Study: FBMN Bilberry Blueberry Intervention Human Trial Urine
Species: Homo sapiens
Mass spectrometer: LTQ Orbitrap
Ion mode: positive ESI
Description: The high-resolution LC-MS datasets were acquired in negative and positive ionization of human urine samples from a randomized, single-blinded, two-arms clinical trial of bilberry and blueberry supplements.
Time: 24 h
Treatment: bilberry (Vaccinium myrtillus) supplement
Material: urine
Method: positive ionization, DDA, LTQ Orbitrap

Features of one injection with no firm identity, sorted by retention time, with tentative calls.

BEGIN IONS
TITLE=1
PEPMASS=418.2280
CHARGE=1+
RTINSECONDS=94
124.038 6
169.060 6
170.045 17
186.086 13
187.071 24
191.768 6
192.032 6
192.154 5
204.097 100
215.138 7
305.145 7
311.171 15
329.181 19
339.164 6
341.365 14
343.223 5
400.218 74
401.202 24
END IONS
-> Losses from the precursor: NH3 to 401.202, H2O to 400.218. Formula: undetermined. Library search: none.

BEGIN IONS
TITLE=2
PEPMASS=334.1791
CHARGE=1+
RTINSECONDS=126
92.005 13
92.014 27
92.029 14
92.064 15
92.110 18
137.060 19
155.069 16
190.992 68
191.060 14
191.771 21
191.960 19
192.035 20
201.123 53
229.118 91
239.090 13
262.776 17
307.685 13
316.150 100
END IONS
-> Formula: undetermined. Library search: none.

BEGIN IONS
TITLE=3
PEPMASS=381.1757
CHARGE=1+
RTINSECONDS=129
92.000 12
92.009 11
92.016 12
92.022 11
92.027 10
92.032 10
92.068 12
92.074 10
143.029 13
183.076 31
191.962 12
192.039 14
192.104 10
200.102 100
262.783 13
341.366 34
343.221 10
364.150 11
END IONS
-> C17H25N4O6+; most likely C17H24N4O6 as [M+H]+. No structure assigned. This scan alone may not settle the call.
Peak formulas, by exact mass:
- 92.000 = C4N2O+•
- 183.076 = C8H11N2O3+
- 200.102 = C8H14N3O3+
- 364.150 = C17H22N3O6+ loss of NH3
Structure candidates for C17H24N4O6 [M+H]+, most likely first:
- Ala-Gln-Tyr, CC(N)C(=O)NC(CCC(N)=O)C(=O)NC(Cc1ccc(O)cc1)C(=O)O: 0.07
- Gln-Ala-Tyr, CC(NC(=O)C(N)CCC(N)=O)C(=O)NC(Cc1ccc(O)cc1)C(=O)O: 0.04
- other: 0.89

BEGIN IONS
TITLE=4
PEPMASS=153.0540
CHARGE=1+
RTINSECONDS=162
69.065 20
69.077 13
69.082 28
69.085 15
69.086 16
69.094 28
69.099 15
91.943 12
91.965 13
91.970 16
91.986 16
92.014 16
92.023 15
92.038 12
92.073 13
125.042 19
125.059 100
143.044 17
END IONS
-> Losses from the precursor: CO to 125.059. Formula: undetermined. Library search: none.

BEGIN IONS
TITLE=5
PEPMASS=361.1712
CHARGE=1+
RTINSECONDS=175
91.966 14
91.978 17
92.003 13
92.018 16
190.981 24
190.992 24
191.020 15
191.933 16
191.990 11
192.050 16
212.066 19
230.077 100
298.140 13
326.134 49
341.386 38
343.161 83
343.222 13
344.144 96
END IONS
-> Tentative composition C14H25N4O7+.
Peak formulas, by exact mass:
- 190.981 = C3HN3O7+•
- 192.050 = C6H10NO6+
- 212.066 = C8H10N3O4+
- 230.077 = C8H12N3O5+
- 298.140 = C13H20N3O5+ loss of CH5NO2
- 326.134 = C14H20N3O6+ loss of H2O + NH3
- 343.161 = C14H23N4O6+ loss of H2O
- 344.144 = C14H22N3O7+ loss of NH3

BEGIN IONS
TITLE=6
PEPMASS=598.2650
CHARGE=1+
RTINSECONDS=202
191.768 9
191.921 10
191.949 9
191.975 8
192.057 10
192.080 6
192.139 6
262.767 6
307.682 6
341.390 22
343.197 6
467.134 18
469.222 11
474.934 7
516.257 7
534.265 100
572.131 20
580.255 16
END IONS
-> Losses from the precursor: H2O to 580.255, C5H7NO3 to 469.222. Formula: undetermined. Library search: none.

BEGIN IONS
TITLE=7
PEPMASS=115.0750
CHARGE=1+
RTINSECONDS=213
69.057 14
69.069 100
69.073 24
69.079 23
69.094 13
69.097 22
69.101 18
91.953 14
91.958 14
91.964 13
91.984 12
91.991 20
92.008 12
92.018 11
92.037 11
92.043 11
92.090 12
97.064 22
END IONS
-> Tentative composition C6H11O2+. Much of the strong signal is not assigned to this ion.

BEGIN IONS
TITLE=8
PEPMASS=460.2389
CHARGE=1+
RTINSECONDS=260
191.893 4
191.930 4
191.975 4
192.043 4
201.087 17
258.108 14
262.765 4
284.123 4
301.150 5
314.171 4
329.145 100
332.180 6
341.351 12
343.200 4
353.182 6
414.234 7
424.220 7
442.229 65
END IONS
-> Losses from the precursor: H2O to 442.229. Formula: undetermined. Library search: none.

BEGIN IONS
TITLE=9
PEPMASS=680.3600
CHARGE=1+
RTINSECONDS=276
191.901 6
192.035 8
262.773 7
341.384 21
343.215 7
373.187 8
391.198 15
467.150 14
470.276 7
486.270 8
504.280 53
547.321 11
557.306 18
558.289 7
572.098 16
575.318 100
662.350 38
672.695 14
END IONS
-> Losses from the precursor: H2O to 662.350. Formula: undetermined. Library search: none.

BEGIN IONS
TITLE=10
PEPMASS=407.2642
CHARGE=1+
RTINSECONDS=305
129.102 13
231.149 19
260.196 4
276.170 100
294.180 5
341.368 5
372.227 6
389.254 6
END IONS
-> C21H35N4O4+; most likely C21H34N4O4 as [M+H]+. No structure assigned.
Peak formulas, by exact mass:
- 129.102 = C6H13N2O+
- 231.149 = C14H19N2O+
- 276.170 = C15H22N3O2+
- 294.180 = C15H24N3O3+
- 372.227 = C21H30N3O3+ loss of H2O + NH3
- 389.254 = C21H33N4O3+ loss of H2O
Structure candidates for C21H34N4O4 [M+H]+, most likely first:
- Phe-Lys-Leu, CC(C)CC(NC(=O)C(CCCCN)NC(=O)C(N)Cc1ccccc1)C(=O)O: 0.30
- Phe-Lys-Ile, CCC(C)C(NC(=O)C(CCCCN)NC(=O)C(N)Cc1ccccc1)C(=O)O: 0.07
- other: 0.63

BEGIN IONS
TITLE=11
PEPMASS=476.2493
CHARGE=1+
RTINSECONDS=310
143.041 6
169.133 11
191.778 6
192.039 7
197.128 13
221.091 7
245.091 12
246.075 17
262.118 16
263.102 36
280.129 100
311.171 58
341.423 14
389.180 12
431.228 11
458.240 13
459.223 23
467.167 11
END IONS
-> [M+H]+ of C23H33N5O6; probably Pro-Val-Asn-Phe, CC(C)C(NC(=O)C1CCCN1)C(=O)NC(CC(N)=O)C(=O)NC(Cc1ccccc1)C(=O)O or a near isomer. Likely class: Polypeptides.
Peak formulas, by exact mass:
- 169.133 = C9H17N2O+
- 197.128 = C10H17N2O2+
- 221.091 = C11H13N2O3+
- 245.091 = C13H13N2O3+
- 246.075 = C13H12NO4+
- 262.118 = C13H16N3O3+
- 263.102 = C13H15N2O4+
- 280.129 = C13H18N3O4+
- 311.171 = C14H23N4O4+
- 389.180 = C19H25N4O5+ loss of C4H9NO
- 431.228 = C22H31N4O5+ loss of CH3NO
- 458.240 = C23H32N5O5+ loss of H2O
- 459.223 = C23H31N4O6+ loss of NH3
Structure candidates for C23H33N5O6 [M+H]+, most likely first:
- Pro-Val-Asn-Phe, CC(C)C(NC(=O)C1CCCN1)C(=O)NC(CC(N)=O)C(=O)NC(Cc1ccccc1)C(=O)O: 0.82
- other: 0.18

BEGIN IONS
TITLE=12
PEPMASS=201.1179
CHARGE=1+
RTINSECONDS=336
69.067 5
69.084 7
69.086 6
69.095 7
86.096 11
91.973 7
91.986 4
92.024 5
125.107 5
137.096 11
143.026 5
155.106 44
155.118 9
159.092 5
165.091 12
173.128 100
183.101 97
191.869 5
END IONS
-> Formula: undetermined. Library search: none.

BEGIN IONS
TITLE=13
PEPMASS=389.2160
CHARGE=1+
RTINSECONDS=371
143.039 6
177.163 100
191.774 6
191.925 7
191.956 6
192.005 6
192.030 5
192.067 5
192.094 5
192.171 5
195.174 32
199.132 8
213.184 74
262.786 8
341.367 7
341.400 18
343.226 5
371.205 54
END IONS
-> C19H33O8+; most likely C19H32O8 as [M+H]+. No structure assigned.
Peak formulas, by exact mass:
- 177.163 = C13H21+
- 195.174 = C13H23O+
- 199.132 = C11H19O3+
- 213.184 = C13H25O2+
- 371.205 = C19H31O7+ loss of H2O

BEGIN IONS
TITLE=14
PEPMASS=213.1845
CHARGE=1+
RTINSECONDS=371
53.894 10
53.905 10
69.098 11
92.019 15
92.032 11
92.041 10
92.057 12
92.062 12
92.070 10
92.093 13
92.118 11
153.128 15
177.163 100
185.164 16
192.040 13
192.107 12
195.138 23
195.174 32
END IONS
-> C13H25O2+; most likely C13H24O2 as [M+H]+. No structure assigned.
Peak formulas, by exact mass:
- 92.062 = C7H8+•
- 153.128 = C10H17O+ loss of C3H8O
- 177.163 = C13H21+ loss of 2 H2O
- 195.174 = C13H23O+ loss of H2O
Structure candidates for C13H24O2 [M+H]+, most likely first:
- 6-Hydroxydihydrotheaspirane, CC1CCC2(O1)C(C)(C)CCCC2(C)O: 0.46
- 5-[(4S)-4-methyloctyl]oxolan-2-one, CCCCC(C)CCCC1CCC(=O)O1: 0.05
- r-12-tridecanolide, CC1CCCCCCCCCCC(=O)O1: 0.04
- other: 0.45

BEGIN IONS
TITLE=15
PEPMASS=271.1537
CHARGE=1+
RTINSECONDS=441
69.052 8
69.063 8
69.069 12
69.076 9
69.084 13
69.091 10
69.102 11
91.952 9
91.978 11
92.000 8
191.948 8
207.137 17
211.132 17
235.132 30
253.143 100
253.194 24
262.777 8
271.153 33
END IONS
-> Tentative composition C14H23O5+.
Peak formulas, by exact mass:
- 69.069 = C5H9+
- 207.137 = C13H19O2+ loss of CH2O2 + H2O
- 211.132 = C12H19O3+ loss of C2H4O2
- 235.132 = C14H19O3+ loss of 2 H2O
- 253.143 = C14H21O4+ loss of H2O
- 271.153 = C14H23O5+ (precursor)

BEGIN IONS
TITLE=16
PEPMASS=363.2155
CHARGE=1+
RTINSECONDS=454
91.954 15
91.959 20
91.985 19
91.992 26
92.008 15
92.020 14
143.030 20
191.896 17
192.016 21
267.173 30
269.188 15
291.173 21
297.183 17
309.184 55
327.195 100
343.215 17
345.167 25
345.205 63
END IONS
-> [M+H]+ of C21H30O5; best candidate, uncertain: Hydrocortisone, CC12CCC(=O)C=C1CCC1C2C(O)CC2(C)C1CCC2(O)C(=O)CO. Much of the strong signal is not assigned to this ion.

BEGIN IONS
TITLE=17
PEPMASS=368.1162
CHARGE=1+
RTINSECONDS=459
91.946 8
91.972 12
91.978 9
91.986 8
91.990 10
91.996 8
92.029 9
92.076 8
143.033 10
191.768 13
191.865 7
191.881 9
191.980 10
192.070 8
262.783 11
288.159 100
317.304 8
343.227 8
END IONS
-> Tentative composition C17H22NO6S+.
Peak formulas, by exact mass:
- 143.033 = C6H7O4+
- 288.159 = C17H22NO3+ loss of SO3

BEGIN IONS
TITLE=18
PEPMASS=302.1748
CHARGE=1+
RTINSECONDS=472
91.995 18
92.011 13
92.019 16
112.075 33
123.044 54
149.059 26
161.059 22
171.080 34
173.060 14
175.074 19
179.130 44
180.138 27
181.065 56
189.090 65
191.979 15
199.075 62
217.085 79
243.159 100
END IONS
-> Tentative composition C18H24NO3+.
Peak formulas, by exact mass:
- 112.075 = C6H10NO+
- 123.044 = C7H7O2+
- 149.059 = C9H9O2+
- 161.059 = C10H9O2+
- 171.080 = C12H11O+
- 173.060 = C11H9O2+
- 175.074 = C11H11O2+
- 179.130 = C11H17NO+•
- 180.138 = C11H18NO+
- 189.090 = C12H13O2+
- 199.075 = C13H11O2+
- 217.085 = C13H13O3+ loss of C5H11N

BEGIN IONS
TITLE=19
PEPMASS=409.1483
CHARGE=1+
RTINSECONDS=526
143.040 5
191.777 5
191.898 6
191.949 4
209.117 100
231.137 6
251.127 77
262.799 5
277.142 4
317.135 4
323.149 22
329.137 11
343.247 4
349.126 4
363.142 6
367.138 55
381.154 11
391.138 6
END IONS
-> Tentative composition C20H25O9+. This scan alone may not settle the call.
Peak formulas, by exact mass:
- 209.117 = C12H17O3+
- 231.137 = C15H19O2+
- 251.127 = C14H19O4+
- 323.149 = C17H23O6+ loss of C3H2O3
- 329.137 = C19H21O5+ loss of CH4O4
- 367.138 = C18H23O8+ loss of C2H2O
- 381.154 = C19H25O8+ loss of CO
- 391.138 = C20H23O8+ loss of H2O

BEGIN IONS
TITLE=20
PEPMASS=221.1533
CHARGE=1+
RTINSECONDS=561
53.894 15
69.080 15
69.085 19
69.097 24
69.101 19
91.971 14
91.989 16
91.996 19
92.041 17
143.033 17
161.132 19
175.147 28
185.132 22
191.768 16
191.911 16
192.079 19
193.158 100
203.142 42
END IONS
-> The ion is C14H21O2+. Much of the strong signal is not assigned to this ion.

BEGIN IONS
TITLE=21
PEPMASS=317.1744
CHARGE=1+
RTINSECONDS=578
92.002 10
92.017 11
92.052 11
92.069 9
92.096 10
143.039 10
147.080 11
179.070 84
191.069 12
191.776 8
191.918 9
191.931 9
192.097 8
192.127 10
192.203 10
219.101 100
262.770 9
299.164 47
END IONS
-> C19H25O4+; most likely C19H24O4 as [M+H]+. No structure assigned.
Peak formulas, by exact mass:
- 147.080 = C10H11O+
- 179.070 = C10H11O3+
- 191.069 = C11H11O3+
- 219.101 = C13H15O3+ loss of C6H10O
- 299.164 = C19H23O3+ loss of H2O
